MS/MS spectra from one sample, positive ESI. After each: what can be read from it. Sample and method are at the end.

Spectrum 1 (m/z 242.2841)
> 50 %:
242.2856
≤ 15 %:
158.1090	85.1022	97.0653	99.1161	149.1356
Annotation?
The ion is C16H36N+. RT = 582 s

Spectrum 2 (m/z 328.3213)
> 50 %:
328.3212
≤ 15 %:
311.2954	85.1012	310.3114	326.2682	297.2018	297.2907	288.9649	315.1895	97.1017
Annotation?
The ion is C20H42NO2+. RT = 582 s

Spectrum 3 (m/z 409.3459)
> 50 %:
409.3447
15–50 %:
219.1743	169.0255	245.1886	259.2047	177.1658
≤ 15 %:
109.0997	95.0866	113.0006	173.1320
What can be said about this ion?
Ion formula probably C29H45O+. A better scan would help confirm this. RT = 583 s

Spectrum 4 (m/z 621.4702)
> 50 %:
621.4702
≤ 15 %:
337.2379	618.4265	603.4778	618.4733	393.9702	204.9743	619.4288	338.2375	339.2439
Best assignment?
Ion formula probably C35H66NaO7+. A better scan would help confirm this. RT = 583 s.
Assigned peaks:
  m/z 337.2379 C20H33O4+
  m/z 621.4702 C35H66NaO7+ (precursor)

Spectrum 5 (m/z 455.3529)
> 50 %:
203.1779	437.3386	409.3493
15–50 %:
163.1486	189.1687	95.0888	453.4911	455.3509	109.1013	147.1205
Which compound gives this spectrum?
The ion is C30H47O3+. RT = 583 s

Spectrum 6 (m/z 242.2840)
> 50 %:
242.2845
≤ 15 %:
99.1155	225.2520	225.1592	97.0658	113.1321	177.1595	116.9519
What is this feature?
The ion is C16H36N+. RT = 584 s

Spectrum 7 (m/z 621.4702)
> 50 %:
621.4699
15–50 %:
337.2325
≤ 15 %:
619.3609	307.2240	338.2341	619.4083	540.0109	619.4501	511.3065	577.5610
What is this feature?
Ion formula probably C35H66NaO7+. A better scan would help confirm this. RT = 584 s

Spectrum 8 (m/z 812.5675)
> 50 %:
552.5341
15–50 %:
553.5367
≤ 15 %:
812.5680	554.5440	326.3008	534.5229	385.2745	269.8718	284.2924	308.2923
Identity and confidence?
Likely formula C41H82NO12P ([M+H]+, ion C41H83NO12P+). RT = 584 s.
Assigned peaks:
  m/z 534.5229 C35H68NO2+
  m/z 552.5341 C35H70NO3+
  m/z 812.5680 C41H83NO12P+ (precursor)

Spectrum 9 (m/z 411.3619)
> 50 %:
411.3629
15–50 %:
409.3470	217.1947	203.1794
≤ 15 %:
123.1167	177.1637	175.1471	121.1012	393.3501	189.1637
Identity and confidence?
The ion is C29H47O+. RT = 584 s.
Assigned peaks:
  m/z 121.1012 C9H13+
  m/z 123.1167 C9H15+
  m/z 177.1637 C13H21+
  m/z 189.1637 C14H21+
  m/z 203.1794 C15H23+
  m/z 217.1947 C16H25+
  m/z 411.3629 C29H47O+ (precursor)

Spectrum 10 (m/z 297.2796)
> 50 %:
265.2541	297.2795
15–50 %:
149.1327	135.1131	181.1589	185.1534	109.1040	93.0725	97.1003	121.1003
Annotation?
Ion formula probably C19H37O2+. RT = 585 s

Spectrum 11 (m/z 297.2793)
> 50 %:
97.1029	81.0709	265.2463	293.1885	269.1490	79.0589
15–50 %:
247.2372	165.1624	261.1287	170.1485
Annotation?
Ion formula probably C19H37O2+. A better scan would help confirm this. RT = 586 s

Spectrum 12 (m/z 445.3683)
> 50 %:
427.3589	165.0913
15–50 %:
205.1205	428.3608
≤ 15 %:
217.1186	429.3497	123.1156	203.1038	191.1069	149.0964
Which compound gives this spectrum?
Ion formula probably C29H49O3+. A better scan would help confirm this. RT = 588 s.
Assigned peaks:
  m/z 149.0964 C10H13O+
  m/z 165.0913 C10H13O2+
  m/z 191.1069 C12H15O2+
  m/z 427.3589 C29H47O2+ loss of H2O

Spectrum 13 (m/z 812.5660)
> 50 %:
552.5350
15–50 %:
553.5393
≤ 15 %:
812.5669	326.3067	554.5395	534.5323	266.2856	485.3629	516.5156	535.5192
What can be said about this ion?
Likely formula C41H82NO12P ([M+H]+, ion C41H83NO12P+). RT = 588 s.
Assigned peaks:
  m/z 326.3067 C20H40NO2+
  m/z 552.5350 C35H70NO3+
  m/z 812.5669 C41H83NO12P+ (precursor)

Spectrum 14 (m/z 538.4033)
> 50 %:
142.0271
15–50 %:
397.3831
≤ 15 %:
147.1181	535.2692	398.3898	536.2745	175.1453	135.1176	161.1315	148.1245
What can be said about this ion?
Likely formula C31H56NO4P ([M+H]+, ion C31H57NO4P+). Likely class: Steroids and steroid derivatives. RT = 591 s.
Assigned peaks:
  m/z 135.1176 C10H15+
  m/z 142.0271 C2H9NO4P+
  m/z 397.3831 C29H49+
Ranked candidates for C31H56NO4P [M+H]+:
  30% CCC(CCC(C)C1CCC2C3CC=C4CC(OP(=O)(O)OCCN)CCC4(C)C3CCC12C)C(C)C
  70% none of these

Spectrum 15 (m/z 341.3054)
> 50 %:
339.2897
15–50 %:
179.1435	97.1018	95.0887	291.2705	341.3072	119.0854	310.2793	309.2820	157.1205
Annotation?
Ion formula probably C21H41O3+. RT = 591 s

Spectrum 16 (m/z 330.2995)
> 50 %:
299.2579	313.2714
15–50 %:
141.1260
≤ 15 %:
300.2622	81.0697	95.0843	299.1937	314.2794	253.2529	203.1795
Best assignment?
Ion formula probably C19H40NO3+. RT = 593 s.
Assigned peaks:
  m/z 81.0697 C6H9+
  m/z 253.2529 C17H33O+ loss of C2H7NO2
  m/z 299.2579 C18H35O3+ loss of CH5N
Ranked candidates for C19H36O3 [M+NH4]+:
  19% CCCCCCCCC1OC1CCCCCCCC(=O)OC
  6% methyl 14-[(2S,3R)-3-ethyloxiran-2-yl]tetradecanoate, CCC1OC1CCCCCCCCCCCCCC(=O)OC
  4% Methyl 3-oxooctadecanoate, CCCCCCCCCCCCCCCC(=O)CC(=O)OC
  71% none of these

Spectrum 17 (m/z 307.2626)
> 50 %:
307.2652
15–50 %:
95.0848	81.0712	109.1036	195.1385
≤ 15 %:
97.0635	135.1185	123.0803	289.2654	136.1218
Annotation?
Small ions: 123.0803 C8H11O+. No formula scored well. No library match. RT = 594 s

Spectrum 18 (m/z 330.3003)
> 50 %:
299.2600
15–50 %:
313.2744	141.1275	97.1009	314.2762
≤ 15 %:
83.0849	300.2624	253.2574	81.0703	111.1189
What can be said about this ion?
Likely formula C19H36O3 ([M+NH4]+, ion C19H40NO3+). RT = 595 s

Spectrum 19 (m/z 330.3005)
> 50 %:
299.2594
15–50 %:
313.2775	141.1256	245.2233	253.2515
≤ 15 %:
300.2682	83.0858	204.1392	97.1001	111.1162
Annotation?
The ion is C19H40NO3+. RT = 597 s

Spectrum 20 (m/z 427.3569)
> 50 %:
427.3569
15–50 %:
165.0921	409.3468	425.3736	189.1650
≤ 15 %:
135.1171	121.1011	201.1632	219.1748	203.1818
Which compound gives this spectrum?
Likely formula C29H46O2 ([M+H]+, ion C29H47O2+). A better scan would help confirm this. RT = 597 s.
Assigned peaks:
  m/z 121.1011 C9H13+
  m/z 135.1171 C10H15+
  m/z 165.0921 C10H13O2+
  m/z 201.1632 C15H21+
  m/z 219.1748 C15H23O+
  m/z 409.3468 C29H45O+ loss of H2O
  m/z 427.3569 C29H47O2+ (precursor)

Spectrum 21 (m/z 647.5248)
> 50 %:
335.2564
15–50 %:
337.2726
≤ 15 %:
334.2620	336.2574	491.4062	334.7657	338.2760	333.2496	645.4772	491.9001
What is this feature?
Ion formula probably C38H72NaO6+. RT = 597 s.
Assigned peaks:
  m/z 335.2564 C19H36NaO3+
  m/z 491.4062 C29H56NaO4+

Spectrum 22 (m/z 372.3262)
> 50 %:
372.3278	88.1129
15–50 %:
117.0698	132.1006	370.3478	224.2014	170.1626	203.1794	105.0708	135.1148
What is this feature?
Ion formula probably C25H42NO+. RT = 598 s

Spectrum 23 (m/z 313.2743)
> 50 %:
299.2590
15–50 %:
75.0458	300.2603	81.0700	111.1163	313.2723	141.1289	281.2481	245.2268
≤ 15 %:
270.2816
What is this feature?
Ion formula probably C19H37O3+. RT = 599 s.
Assigned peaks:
  m/z 81.0700 C6H9+
  m/z 111.1163 C8H15+
  m/z 245.2268 C18H29+ loss of CH8O3
  m/z 281.2481 C18H33O2+ loss of CH4O
  m/z 299.2590 C18H35O3+ loss of CH2
  m/z 313.2723 C19H37O3+ (precursor)

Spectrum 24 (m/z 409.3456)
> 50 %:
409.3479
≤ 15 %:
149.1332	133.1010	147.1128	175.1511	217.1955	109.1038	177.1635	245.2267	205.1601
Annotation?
Ion formula probably C29H45O+. RT = 599 s

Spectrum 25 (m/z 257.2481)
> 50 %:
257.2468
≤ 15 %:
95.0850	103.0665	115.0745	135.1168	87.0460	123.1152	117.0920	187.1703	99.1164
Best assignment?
The ion is C16H33O2+. A better scan would help confirm this. RT = 599 s

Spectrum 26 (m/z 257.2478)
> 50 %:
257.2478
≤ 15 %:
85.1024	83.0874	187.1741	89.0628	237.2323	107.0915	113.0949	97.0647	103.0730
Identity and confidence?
The ion is C16H33O2+. May be an in-source fragment. RT = 600 s

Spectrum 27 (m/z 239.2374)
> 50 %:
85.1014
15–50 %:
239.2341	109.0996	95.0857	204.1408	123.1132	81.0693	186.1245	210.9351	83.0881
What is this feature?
Ion formula probably C16H31O+. Much of the strong signal is not assigned to this ion. RT = 600 s

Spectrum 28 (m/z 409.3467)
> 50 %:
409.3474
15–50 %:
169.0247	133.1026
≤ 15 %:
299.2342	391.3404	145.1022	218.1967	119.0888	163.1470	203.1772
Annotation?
Small ions: 169.0247 C6H5N2O4+. No formula scored well. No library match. RT = 600 s

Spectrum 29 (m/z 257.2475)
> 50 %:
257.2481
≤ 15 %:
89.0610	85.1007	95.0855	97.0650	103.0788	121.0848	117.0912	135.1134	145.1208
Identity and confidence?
The ion is C16H33O2+. May be an in-source fragment. RT = 601 s

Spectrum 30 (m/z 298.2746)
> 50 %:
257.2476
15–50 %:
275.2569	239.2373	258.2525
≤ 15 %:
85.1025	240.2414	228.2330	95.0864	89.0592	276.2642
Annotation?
Ion formula probably C18H36NO2+. A better scan would help confirm this. RT = 601 s.
Assigned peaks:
  m/z 95.0864 C7H11+
  m/z 228.2330 C14H30NO+ loss of C4H6O
  m/z 239.2373 C16H31O+ loss of C2H5NO
  m/z 257.2476 C16H33O2+ loss of C2H3N

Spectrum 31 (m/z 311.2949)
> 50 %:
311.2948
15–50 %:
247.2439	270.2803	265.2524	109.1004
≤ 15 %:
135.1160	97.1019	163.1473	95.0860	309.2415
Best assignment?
The ion is C20H39O2+. A better scan would help confirm this. RT = 604 s

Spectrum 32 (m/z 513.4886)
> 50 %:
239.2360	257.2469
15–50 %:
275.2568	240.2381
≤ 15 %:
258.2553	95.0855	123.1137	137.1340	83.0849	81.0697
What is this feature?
The ion is C32H65O4+. A better scan would help confirm this. RT = 605 s

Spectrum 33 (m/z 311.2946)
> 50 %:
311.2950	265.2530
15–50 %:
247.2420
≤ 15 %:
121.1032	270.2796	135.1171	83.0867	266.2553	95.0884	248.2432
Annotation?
Likely formula C20H38O2 ([M+H]+, ion C20H39O2+). A better scan would help confirm this. RT = 605 s.
Assigned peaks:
  m/z 135.1171 C10H15+
  m/z 247.2420 C18H31+ loss of C2H8O2
  m/z 265.2530 C18H33O+ loss of C2H6O
  m/z 311.2950 C20H39O2+ (precursor)

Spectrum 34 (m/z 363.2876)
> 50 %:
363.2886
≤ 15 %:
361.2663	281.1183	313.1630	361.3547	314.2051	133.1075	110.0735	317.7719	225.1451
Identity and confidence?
The ion is C21H40NaO3+. This ion alone may not settle the call. RT = 605 s

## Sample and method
Source: Mus musculus
Mass spectrometer: Bruker impact HD (Q-TOF)
Preparation in this study: Untargeted LC-MS/MS on a Bruker impact HD Q-TOF of extracts from maternal and fetal tissues, serum, urine, feces and cecal content.
Material: cecum
Time: embryonic day 17.5
Project: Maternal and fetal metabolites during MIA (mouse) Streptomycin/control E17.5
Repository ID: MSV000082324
